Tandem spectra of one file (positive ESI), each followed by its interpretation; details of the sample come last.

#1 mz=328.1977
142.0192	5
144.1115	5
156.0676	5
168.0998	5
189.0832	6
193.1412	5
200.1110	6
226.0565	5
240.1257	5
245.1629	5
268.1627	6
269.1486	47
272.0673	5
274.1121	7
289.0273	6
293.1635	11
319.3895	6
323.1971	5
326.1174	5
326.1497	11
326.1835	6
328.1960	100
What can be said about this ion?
Low-mass fragments fit 144.1115 C6H14N3O+. Retention 36 s.

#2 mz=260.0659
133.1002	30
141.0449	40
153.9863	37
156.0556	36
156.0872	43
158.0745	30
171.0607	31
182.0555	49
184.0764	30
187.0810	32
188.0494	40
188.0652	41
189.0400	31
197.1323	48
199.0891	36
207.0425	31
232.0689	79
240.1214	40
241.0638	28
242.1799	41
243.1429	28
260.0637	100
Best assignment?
Losses from the precursor: CO to 232.0689. Retention 124 s.

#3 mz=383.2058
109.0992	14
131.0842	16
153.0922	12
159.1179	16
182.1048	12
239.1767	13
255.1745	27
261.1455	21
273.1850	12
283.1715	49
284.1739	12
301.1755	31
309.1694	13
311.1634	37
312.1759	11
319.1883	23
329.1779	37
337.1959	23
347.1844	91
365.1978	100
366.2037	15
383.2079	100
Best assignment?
Losses from the precursor: CH2O2 + H2O to 319.1883. Low-mass fragments fit 131.0842 C10H11+. Retention 163 s.

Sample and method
Organism: Homo sapiens
Instrument: maXis impact HD
Method: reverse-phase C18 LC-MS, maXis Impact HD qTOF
Material: stool (fecal swab)
Extract: 90% ethanol-water
Dataset: American Gut Phase 1 - Metabolomics
Keywords: human, stool, fecal, metabolome
